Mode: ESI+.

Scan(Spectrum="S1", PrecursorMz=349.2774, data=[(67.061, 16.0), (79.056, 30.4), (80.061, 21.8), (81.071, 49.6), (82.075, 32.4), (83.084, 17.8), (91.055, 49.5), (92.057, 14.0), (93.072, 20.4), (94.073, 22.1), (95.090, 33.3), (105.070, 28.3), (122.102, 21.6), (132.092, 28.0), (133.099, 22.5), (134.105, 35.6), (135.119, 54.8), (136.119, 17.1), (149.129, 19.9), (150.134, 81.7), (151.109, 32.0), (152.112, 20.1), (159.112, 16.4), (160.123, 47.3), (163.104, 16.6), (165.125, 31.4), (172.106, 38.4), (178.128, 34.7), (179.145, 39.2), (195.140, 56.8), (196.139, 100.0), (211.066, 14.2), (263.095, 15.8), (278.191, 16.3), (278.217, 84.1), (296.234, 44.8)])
By mass alone: 105.070 C8H9+, 91.055 C7H7+, 83.084 C6H11+, 81.071 C6H9+. It comes off at 20.2 min.

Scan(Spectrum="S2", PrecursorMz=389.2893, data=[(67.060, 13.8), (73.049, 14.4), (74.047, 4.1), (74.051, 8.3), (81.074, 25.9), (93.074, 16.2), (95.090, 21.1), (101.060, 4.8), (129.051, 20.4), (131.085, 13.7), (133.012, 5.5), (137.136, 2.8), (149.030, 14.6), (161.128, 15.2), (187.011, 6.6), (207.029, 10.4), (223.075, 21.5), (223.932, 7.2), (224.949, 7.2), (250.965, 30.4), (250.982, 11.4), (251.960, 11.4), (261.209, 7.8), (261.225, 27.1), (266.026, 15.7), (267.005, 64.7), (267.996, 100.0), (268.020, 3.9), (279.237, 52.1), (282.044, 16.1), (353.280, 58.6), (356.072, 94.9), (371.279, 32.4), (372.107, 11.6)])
Composition C21H41O6+; not identified further. Another ion of the same compound would help confirm this. Much of the strong signal is not assigned to this ion. It comes off at 20.2 min.

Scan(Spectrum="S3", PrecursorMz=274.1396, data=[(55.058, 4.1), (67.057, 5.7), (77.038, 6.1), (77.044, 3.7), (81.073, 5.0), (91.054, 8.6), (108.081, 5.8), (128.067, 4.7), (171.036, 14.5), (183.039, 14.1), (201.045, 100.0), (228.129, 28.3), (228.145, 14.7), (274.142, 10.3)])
By mass alone: 108.081 C7H10N+, 91.054 C7H7+, 77.038 C6H5+. It comes off at 20.3 min.

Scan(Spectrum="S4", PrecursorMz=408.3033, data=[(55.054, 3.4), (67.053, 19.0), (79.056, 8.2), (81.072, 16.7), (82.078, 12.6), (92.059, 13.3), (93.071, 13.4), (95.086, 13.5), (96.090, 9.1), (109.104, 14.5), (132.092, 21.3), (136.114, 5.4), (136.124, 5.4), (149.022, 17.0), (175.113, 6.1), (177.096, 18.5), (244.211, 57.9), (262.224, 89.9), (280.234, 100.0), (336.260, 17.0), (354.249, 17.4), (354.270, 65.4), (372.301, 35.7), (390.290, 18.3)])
Composition C21H43O7+; not identified further. The selected precursor is its M+1 isotope peak. It comes off at 20.3 min.

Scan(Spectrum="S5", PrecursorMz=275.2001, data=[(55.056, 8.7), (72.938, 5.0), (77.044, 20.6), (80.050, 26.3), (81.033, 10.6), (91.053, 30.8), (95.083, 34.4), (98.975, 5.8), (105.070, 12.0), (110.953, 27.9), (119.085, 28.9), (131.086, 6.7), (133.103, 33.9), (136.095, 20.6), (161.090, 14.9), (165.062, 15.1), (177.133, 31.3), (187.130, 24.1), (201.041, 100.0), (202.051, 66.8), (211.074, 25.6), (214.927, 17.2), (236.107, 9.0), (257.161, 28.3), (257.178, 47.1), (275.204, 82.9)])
By mass alone: 131.086 C10H11+, 119.085 C9H11+, 105.070 C8H9+. It comes off at 20.3 min.

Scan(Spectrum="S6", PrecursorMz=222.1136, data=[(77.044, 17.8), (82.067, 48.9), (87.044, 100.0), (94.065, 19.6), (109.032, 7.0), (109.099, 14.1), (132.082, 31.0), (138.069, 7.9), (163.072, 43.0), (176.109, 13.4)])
Neutral losses: CH2O2 to 176.109. By mass alone: 87.044 C4H7O2+. It comes off at 20.3 min.

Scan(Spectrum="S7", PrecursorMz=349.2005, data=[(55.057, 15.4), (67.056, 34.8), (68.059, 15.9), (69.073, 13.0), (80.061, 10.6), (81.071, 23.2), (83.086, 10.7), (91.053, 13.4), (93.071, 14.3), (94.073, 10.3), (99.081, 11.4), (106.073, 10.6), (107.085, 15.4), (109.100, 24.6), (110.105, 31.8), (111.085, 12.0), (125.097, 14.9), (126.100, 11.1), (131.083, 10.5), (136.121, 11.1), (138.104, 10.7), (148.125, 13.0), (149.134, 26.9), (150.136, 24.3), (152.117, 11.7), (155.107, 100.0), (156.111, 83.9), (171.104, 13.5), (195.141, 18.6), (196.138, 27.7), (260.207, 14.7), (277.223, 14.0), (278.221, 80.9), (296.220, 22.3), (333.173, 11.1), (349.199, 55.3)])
Composition C20H29O5+; not identified further. Much of the strong signal is not assigned to this ion. It comes off at 20.3 min.

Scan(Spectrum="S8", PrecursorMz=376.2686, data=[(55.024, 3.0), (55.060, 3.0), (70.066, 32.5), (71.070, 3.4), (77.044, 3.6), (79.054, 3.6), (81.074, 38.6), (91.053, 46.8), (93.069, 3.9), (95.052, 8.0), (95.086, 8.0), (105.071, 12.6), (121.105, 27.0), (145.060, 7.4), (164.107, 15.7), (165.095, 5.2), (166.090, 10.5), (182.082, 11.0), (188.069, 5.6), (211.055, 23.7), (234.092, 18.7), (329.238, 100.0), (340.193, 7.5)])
By mass alone: 145.060 C5H9N2O3+, 105.071 C8H9+, 95.086 C7H11+, 70.066 C4H8N+. It comes off at 20.3 min.

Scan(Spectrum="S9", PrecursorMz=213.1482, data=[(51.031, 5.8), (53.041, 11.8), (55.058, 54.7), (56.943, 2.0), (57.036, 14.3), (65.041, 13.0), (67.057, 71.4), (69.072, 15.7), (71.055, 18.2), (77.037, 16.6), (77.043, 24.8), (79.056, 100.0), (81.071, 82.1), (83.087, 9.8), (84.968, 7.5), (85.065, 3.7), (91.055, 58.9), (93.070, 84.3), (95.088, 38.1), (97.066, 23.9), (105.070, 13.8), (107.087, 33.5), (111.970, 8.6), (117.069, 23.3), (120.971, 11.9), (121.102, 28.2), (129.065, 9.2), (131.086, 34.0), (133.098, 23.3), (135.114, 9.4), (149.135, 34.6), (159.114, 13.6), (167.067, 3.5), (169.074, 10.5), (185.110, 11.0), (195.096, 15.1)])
Composition C12H21O3+; not identified further. Another ion of the same compound would help confirm this. It comes off at 20.3 min.

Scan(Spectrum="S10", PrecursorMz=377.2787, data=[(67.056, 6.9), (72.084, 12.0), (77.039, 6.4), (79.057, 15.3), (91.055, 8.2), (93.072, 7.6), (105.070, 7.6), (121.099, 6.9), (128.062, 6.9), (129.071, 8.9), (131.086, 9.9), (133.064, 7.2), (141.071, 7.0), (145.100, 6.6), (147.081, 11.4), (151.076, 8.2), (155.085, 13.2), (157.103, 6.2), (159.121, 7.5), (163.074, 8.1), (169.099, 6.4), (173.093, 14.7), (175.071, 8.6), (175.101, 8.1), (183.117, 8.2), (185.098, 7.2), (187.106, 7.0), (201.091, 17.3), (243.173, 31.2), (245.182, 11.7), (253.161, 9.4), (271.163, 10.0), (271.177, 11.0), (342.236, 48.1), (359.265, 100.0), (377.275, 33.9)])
Composition C22H37N2O3+; not identified further. It comes off at 20.3 min.

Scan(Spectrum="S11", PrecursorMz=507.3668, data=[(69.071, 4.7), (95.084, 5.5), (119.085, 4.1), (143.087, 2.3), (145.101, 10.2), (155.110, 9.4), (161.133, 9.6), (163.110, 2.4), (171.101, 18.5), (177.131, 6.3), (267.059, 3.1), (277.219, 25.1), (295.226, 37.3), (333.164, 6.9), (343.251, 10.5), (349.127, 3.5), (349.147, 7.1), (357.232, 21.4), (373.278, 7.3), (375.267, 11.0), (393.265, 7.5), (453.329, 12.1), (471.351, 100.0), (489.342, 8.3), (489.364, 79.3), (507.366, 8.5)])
Best ion formula, uncertain: C30H51O6+. A better scan would help confirm this. It comes off at 20.4 min.

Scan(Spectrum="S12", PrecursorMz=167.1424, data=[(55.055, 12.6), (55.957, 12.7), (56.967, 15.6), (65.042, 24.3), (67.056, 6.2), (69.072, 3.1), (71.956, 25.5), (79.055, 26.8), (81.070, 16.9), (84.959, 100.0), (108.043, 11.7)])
Best ion formula, uncertain: C11H19O+. Another ion of the same compound would help confirm this. Much of the strong signal is not assigned to this ion. It comes off at 20.4 min.

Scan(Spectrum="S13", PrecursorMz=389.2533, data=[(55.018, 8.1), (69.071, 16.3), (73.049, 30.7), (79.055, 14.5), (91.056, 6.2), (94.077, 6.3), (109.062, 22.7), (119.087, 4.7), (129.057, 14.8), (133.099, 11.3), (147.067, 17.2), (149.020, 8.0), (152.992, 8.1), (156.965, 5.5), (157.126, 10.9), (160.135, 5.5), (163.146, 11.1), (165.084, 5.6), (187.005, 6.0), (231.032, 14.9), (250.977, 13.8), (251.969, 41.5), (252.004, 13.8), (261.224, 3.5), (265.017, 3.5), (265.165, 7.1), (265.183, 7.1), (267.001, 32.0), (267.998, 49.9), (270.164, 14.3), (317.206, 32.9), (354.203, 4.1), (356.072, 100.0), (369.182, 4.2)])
By mass alone: 79.055 C6H7+, 69.071 C5H9+, 55.018 C3H3O+. It comes off at 20.4 min.

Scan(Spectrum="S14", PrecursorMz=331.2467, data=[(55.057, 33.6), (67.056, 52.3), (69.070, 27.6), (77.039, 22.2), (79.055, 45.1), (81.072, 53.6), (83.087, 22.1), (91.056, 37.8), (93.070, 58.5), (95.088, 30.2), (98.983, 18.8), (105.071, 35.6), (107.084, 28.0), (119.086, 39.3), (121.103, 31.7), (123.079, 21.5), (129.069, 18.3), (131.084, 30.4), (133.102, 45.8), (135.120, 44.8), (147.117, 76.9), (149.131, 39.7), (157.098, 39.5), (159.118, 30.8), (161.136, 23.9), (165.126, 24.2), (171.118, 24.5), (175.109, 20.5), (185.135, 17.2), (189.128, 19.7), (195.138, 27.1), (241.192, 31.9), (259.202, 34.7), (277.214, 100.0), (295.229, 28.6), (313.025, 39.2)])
Composition C18H35O5+; not identified further. Another ion of the same compound would help confirm this. It comes off at 20.4 min.

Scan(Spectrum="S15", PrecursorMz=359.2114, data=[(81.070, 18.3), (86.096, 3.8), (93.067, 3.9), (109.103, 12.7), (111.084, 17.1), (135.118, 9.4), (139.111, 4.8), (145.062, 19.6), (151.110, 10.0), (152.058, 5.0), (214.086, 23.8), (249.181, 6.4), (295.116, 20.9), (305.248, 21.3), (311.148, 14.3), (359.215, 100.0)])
By mass alone: 135.118 C10H15+, 86.096 C5H12N+, 81.070 C6H9+. It comes off at 20.4 min.

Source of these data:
Source given for the study: vinegar
Mass spectrometer: Agilent 5977B,  TripleTOF5600
Material: commercial vinegar
Data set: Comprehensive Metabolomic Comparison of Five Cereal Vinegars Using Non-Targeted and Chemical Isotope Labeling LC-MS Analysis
